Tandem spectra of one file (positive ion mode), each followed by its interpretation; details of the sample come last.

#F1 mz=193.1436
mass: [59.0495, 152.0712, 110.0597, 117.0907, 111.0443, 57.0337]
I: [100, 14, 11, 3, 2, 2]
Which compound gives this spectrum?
Fragments with one fitting formula: 59.0495 C3H7O+. Formula: undetermined. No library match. Elutes at 2 s.

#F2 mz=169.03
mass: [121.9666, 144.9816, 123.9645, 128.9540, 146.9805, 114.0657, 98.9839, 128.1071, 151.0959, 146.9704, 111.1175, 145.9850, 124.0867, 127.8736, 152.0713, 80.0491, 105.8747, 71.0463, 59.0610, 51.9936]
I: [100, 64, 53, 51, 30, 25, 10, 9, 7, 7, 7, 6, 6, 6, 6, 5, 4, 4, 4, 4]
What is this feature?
Likely inorganic or metal-containing ion. Elutes at 161 s.

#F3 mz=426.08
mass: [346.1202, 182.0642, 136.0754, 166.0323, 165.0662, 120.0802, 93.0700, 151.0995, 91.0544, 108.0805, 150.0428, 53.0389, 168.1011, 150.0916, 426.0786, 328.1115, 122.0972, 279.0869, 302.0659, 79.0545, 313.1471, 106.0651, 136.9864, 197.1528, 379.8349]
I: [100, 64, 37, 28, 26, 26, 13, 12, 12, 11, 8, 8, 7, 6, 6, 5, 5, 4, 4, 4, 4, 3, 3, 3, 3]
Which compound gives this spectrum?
Fragments with one fitting formula: 150.0916 C9H12NO+, 136.0754 C8H10NO+, 108.0805 C7H10N+, 93.0700 C7H9+, 91.0544 C7H7+, 53.0389 C4H5+. Possible markers: 136.0754 (tyrosine immonium). Formula: undetermined. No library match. Elutes at 228 s.

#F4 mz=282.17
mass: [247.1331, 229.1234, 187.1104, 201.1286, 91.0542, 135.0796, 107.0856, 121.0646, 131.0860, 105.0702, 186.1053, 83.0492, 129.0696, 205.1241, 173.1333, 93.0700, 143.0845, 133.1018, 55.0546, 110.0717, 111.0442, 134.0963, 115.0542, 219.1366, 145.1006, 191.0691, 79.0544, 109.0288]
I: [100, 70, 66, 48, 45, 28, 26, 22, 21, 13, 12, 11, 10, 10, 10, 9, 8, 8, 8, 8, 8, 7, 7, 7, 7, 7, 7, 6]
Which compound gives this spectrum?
Fragments with one fitting formula: 134.0963 C9H12N+, 131.0860 C10H11+, 121.0646 C8H9O+, 111.0442 C6H7O2+, 110.0717 C5H8N3+, 109.0288 C6H5O2+, 107.0856 C8H11+, 105.0702 C8H9+, 93.0700 C7H9+, 91.0542 C7H7+, 83.0492 C5H7O+, 79.0544 C6H7+, 55.0546 C4H7+. Possible markers: 91.0542 (benzyl or tropylium). Formula: undetermined. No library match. Elutes at 245 s.

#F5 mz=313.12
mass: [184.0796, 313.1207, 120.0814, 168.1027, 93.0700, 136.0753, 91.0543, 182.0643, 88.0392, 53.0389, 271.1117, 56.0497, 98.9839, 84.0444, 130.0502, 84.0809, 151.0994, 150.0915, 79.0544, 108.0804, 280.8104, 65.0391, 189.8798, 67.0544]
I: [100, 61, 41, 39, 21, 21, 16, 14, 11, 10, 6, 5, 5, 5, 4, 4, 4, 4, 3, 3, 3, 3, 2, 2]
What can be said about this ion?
Fragments with one fitting formula: 136.0753 C8H10NO+, 120.0814 C8H10N+, 93.0700 C7H9+, 91.0543 C7H7+, 88.0392 C3H6NO2+, 56.0497 C3H6N+, 53.0389 C4H5+. Possible markers: 136.0753 (tyrosine immonium), 120.0814 (phenylalanine immonium), 91.0543 (benzyl or tropylium). Formula: undetermined. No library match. Elutes at 249 s.

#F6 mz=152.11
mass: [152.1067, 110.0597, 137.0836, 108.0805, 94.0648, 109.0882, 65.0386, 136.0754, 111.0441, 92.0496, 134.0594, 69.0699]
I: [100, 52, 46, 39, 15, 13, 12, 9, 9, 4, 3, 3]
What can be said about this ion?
Formula: undetermined. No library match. Elutes at 251 s.

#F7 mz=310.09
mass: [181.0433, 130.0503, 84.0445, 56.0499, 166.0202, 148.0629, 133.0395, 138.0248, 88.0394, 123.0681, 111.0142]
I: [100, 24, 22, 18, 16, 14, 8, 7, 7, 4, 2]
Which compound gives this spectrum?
Fragments with one fitting formula: 130.0503 C5H8NO3+, 88.0394 C3H6NO2+, 84.0445 C4H6NO+, 56.0499 C3H6N+. Possible markers: 84.0445 (glutamate or glutamine fragment). Formula: undetermined. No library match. Elutes at 267 s.

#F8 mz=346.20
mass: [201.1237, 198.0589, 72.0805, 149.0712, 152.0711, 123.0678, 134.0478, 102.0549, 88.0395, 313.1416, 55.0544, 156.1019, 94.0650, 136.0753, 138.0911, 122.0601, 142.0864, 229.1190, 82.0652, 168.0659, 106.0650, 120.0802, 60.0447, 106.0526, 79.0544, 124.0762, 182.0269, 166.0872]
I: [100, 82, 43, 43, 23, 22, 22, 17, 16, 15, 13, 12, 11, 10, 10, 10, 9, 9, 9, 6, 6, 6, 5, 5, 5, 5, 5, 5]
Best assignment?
Fragments with one fitting formula: 168.0659 C8H10NO3+, 156.1019 C8H14NO2+, 152.0711 C8H10NO2+, 142.0864 C7H12NO2+, 138.0911 C8H12NO+, 136.0753 C8H10NO+, 124.0762 C7H10NO+, 122.0601 C7H8NO+, 106.0650 C7H8N+, 102.0549 C4H8NO2+, 94.0650 C6H8N+, 88.0395 C3H6NO2+, 82.0652 C5H8N+, 79.0544 C6H7+, 72.0805 C4H10N+, 60.0447 C2H6NO+, 55.0544 C4H7+. Formula: undetermined. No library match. Elutes at 268 s.

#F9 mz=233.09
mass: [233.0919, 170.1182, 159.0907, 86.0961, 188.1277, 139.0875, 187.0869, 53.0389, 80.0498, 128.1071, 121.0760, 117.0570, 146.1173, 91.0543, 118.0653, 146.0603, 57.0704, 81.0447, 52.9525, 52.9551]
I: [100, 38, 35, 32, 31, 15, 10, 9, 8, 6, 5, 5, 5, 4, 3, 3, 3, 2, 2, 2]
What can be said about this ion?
Fragments with one fitting formula: 121.0760 C7H9N2+, 118.0653 C8H8N+, 91.0543 C7H7+, 86.0961 C5H12N+, 81.0447 C4H5N2+, 80.0498 C5H6N+, 57.0704 C4H9+, 53.0389 C4H5+. Possible markers: 86.0961 (leucine or isoleucine immonium). Formula: undetermined. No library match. Elutes at 269 s.

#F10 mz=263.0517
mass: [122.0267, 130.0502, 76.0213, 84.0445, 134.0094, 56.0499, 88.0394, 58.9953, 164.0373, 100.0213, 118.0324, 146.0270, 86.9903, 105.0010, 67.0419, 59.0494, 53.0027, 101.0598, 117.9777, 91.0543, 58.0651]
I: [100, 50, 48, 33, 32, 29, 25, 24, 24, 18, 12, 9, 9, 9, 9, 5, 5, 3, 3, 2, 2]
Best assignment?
Fragments with one fitting formula: 130.0502 C5H8NO3+, 88.0394 C3H6NO2+, 59.0494 C3H7O+, 56.0499 C3H6N+. Formula: undetermined. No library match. Elutes at 271 s.

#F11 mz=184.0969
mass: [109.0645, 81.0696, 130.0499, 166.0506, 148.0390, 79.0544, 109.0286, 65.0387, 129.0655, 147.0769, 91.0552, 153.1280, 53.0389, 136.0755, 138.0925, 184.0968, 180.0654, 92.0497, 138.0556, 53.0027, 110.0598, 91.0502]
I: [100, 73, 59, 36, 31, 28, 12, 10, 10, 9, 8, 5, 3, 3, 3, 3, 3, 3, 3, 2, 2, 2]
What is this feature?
Fragments with one fitting formula: 130.0499 C5H8NO3+, 129.0655 C5H9N2O2+, 109.0645 C7H9O+, 109.0286 C6H5O2+, 81.0696 C6H9+, 79.0544 C6H7+, 65.0387 C5H5+. Formula: undetermined. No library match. Elutes at 276 s.

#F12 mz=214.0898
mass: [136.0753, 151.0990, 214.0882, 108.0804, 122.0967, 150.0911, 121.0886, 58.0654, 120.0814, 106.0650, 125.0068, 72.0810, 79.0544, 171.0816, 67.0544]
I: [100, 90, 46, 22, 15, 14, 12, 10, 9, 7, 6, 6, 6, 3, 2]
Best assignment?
Fragments with one fitting formula: 150.0911 C9H12NO+, 122.0967 C8H12N+, 120.0814 C8H10N+, 108.0804 C7H10N+, 106.0650 C7H8N+, 79.0544 C6H7+, 72.0810 C4H10N+, 58.0654 C3H8N+. Formula: undetermined. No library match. Elutes at 282 s.

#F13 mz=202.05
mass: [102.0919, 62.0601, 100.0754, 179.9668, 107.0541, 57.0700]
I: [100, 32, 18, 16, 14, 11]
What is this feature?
Fragments with one fitting formula: 62.0601 C2H8NO+. Formula: undetermined. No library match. Elutes at 287 s.

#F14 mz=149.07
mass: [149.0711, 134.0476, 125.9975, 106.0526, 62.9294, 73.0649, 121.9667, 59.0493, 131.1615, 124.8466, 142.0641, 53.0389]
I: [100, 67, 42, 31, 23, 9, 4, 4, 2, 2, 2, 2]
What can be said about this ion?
Fragments with one fitting formula: 73.0649 C4H9O+, 59.0493 C3H7O+. Formula: undetermined. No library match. Elutes at 298 s.

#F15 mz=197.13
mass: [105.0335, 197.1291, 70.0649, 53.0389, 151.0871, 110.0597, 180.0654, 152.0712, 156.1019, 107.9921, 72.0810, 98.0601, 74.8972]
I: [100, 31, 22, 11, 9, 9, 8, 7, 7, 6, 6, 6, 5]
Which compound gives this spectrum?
Fragments with one fitting formula: 156.1019 C8H14NO2+, 152.0712 C8H10NO2+, 151.0871 C8H11N2O+, 110.0597 C6H8NO+, 98.0601 C5H8NO+, 72.0810 C4H10N+, 70.0649 C4H8N+, 53.0389 C4H5+. Possible markers: 70.0649 (proline immonium). Formula: undetermined. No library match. Elutes at 312 s.

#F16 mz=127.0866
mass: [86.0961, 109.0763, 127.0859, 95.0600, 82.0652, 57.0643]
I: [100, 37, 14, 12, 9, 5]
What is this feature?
Fragments with one fitting formula: 109.0763 C6H9N2+, 95.0600 C5H7N2+, 82.0652 C5H8N+. Formula: undetermined. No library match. Elutes at 347 s.

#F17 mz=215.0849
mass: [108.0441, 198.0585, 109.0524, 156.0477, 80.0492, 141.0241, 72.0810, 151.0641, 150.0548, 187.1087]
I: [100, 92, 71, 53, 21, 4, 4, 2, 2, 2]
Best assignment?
The ion at 108.0441 would be the monomer if this is a proton-bound dimer. Fragments with one fitting formula: 108.0441 C6H6NO+, 80.0492 C5H6N+. Formula: undetermined. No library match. Elutes at 423 s.

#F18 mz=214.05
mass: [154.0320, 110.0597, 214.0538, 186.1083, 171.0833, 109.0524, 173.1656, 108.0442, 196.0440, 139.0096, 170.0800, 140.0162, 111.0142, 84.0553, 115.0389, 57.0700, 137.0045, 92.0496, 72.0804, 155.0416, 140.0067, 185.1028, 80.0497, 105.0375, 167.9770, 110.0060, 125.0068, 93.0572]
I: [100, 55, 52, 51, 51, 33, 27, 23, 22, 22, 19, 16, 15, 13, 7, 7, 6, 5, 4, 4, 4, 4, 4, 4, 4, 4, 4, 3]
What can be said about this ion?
Fragments with one fitting formula: 108.0442 C6H6NO+, 92.0496 C6H6N+, 84.0553 C3H6N3+. Formula: undetermined. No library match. Elutes at 423 s.

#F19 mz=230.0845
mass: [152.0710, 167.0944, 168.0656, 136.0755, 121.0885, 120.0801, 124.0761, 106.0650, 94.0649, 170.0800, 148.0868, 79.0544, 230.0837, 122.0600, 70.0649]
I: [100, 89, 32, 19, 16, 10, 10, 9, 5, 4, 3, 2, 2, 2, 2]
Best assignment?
Fragments with one fitting formula: 168.0656 C8H10NO3+, 152.0710 C8H10NO2+, 136.0755 C8H10NO+, 124.0761 C7H10NO+, 106.0650 C7H8N+, 94.0649 C6H8N+. Possible markers: 136.0755 (tyrosine immonium). Formula: undetermined. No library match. Elutes at 424 s.

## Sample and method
Species: Homo sapiens
Mass spectrometer: Q Exactive
Method: pHILIC, Q Exactive, positive mode MS/MS
Material: urine
Clinical group: resistant hypertension patients
Extract: chloroform/methanol/water (1:3:1)
Smoking: NonSmoker
Data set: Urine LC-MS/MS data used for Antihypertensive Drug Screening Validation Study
